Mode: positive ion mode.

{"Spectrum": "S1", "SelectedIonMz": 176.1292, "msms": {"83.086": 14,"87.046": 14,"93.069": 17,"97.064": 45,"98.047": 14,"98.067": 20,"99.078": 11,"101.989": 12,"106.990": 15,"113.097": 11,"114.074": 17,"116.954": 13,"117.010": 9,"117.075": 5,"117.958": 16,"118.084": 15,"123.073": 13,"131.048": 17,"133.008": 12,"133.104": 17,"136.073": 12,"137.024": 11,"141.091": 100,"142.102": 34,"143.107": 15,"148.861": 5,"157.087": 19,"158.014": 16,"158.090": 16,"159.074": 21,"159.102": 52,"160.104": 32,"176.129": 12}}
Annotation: The ion is C8H18NO3+. It comes off at 1.2 min.

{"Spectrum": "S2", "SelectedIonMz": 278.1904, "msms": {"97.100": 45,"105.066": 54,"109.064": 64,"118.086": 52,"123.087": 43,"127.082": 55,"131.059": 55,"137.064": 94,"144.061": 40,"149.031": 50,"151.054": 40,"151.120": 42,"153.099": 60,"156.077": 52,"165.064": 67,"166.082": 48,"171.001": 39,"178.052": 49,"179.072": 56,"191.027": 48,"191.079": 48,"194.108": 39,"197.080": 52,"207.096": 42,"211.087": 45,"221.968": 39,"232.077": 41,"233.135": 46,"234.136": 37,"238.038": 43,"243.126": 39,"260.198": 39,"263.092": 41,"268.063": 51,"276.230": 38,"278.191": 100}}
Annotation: Tentative composition C20H24N+. A better scan would help confirm this. Some main peaks are unassigned, so the spectrum may be mixed. It comes off at 1.2 min.

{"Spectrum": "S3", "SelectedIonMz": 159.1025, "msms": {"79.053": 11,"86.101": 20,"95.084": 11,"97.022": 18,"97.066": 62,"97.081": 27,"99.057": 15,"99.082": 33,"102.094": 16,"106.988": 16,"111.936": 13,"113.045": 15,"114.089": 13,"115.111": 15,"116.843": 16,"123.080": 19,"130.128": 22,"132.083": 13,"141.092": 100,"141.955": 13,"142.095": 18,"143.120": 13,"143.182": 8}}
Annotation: The ion is C8H15O3+. It comes off at 1.2 min.

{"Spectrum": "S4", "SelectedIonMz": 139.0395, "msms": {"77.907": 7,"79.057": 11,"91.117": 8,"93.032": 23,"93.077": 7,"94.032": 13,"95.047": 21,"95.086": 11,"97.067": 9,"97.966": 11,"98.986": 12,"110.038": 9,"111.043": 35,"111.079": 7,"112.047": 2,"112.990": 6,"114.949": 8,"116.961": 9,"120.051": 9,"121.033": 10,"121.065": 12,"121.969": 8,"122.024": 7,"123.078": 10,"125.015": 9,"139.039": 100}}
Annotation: Tentative composition C7H7O3+. It comes off at 1.2 min.

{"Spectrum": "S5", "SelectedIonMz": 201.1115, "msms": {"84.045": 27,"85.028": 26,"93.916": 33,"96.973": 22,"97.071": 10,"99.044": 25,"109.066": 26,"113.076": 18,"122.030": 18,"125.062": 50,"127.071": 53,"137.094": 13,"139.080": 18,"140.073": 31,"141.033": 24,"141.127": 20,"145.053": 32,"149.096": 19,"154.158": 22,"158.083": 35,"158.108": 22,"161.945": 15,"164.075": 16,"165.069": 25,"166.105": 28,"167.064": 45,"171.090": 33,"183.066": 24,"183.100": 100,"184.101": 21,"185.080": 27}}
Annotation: Tentative composition C10H17O4+. A better scan would help confirm this. Some main peaks are unassigned, so the spectrum may be mixed. It comes off at 1.2 min.

{"Spectrum": "S6", "SelectedIonMz": 159.1026, "msms": {"81.070": [10, "C6H9+ (loss of C2H6O3)"],"83.053": 12,"87.040": 7,"93.057": [13, "C3H9O3+ (loss of C5H6)"],"95.089": 8,"97.066": [17, "C6H9O+ (loss of C2H6O2)"],"97.974": 9,"99.082": [9, "C6H11O+ (loss of C2H4O2)"],"100.087": 9,"103.083": 13,"106.994": 11,"113.114": 12,"114.089": 10,"123.078": 16,"128.949": 7,"129.057": [12, "C6H9O3+ (loss of C2H6)"],"131.118": 10,"137.022": 10,"141.056": 9,"141.091": [100, "C8H13O2+ (loss of H2O)"],"141.964": 13,"142.096": 10,"142.123": 9,"146.963": 9,"157.082": 13,"159.102": [15, "C8H15O3+ precursor"]}}
Annotation: C8H15O3+; most likely C8H14O3 as [M+H]+. No structure assigned. Confidence 0.73. It comes off at 1.3 min.

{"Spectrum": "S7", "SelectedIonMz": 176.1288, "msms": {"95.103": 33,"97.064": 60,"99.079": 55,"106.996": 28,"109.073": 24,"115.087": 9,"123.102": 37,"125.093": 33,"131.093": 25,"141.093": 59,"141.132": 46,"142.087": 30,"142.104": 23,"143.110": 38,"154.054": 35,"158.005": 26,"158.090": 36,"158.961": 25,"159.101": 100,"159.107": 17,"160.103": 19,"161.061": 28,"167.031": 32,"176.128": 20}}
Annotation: Tentative composition C8H18NO3+. Some main peaks are unassigned, so the spectrum may be mixed. It comes off at 1.3 min.

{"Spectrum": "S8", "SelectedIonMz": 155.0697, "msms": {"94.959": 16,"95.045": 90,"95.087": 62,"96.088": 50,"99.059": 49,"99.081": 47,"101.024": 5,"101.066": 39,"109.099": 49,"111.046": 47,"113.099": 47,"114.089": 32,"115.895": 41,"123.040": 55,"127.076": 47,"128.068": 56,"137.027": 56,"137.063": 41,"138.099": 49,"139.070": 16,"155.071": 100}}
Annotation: Tentative composition C8H11O3+. A better scan would help confirm this. Some main peaks are unassigned, so the spectrum may be mixed. It comes off at 1.3 min.

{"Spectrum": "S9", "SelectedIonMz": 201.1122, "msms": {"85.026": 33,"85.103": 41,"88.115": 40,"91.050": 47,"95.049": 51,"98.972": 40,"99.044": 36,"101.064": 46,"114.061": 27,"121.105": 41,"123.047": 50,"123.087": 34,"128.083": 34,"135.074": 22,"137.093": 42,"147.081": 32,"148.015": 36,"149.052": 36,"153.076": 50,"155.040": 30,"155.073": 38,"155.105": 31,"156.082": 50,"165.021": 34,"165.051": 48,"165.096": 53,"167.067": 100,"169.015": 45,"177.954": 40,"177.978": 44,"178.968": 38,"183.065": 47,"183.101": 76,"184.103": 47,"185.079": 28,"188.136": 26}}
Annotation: Tentative composition C10H17O4+. A better scan would help confirm this. Some main peaks are unassigned, so the spectrum may be mixed. It comes off at 1.3 min.

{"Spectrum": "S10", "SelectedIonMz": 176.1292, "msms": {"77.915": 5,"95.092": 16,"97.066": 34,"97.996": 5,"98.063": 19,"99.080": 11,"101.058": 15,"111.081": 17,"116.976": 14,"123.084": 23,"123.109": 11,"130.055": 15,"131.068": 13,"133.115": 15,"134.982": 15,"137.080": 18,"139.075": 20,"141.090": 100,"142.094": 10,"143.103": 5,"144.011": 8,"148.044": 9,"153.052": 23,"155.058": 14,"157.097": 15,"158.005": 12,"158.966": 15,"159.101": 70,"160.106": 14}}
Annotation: The ion is C8H18NO3+. It comes off at 1.3 min.

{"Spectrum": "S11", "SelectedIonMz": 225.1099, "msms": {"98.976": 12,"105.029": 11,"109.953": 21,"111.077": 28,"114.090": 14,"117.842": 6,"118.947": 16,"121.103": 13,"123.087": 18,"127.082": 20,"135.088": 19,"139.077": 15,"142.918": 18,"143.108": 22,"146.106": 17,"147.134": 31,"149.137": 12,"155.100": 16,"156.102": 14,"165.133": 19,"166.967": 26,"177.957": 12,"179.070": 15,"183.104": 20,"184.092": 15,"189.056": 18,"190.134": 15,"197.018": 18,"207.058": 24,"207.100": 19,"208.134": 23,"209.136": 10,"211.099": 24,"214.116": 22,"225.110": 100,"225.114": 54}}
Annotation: Losses from the precursor: H2O to 207.100, C2H6O to 179.070. Small ions: 121.103 C9H13+. It comes off at 1.3 min.

{"Spectrum": "S12", "SelectedIonMz": 141.0914, "msms": {"95.085": [10, "C7H11+ (loss of CH2O2)"],"96.055": 14,"97.028": [11, "C5H5O2+ (loss of C3H8)"],"97.065": [64, "C6H9O+ (loss of C2H4O)"],"98.954": 10,"112.081": 11,"113.061": [3, "C6H9O2+ (loss of C2H4)"],"113.096": [31, "C7H13O+ (loss of CO)"],"113.119": 5,"121.042": 13,"122.028": 10,"123.083": [25, "C8H11O+ (loss of H2O)"],"123.968": 14,"124.989": 12,"125.099": 14,"129.048": 13,"131.950": 8,"138.018": 11,"141.092": [100, "C8H13O2+ precursor"]}}
Annotation: Tentative composition C8H13O2+. Confidence 0.80. It comes off at 1.4 min.

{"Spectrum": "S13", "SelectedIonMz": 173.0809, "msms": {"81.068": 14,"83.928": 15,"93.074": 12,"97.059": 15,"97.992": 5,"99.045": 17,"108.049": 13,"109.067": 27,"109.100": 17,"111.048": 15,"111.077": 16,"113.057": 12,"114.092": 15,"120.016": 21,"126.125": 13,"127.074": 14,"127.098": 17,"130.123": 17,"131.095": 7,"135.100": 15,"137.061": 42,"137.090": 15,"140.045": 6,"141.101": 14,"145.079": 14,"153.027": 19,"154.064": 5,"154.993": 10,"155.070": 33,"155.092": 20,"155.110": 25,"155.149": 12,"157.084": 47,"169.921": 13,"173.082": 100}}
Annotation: Tentative composition C8H13O4+. Some main peaks are unassigned, so the spectrum may be mixed. It comes off at 1.4 min.

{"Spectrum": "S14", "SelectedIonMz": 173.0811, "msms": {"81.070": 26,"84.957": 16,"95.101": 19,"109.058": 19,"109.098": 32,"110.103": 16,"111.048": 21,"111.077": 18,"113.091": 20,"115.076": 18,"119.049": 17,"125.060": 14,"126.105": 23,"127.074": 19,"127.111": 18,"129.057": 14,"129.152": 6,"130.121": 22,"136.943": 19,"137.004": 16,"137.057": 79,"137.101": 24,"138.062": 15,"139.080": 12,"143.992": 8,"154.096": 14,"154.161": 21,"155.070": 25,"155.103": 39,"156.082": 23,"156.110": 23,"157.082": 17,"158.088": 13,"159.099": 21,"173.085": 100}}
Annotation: Losses from the precursor: H2O to 155.070, CH2O2 to 127.074, 3 H2O to 119.049. It comes off at 1.4 min.

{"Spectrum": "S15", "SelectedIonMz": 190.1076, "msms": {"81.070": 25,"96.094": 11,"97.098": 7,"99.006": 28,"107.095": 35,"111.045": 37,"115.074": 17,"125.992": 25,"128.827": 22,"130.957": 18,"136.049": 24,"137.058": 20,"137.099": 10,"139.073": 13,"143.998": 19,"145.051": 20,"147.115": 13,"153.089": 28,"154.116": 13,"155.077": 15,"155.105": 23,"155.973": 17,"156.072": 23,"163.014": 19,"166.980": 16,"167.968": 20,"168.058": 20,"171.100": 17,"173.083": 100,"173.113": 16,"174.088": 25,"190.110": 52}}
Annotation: Tentative composition C8H16NO4+. Some main peaks are unassigned, so the spectrum may be mixed. It comes off at 1.4 min.

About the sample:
Species: Homo sapiens
MS platform: maXis
Preparation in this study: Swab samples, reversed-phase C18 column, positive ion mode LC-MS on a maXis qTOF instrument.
Material: swab, nose
Method: C18 column, positive mode, maXis
Title: Surferbiome Morocco
Accession: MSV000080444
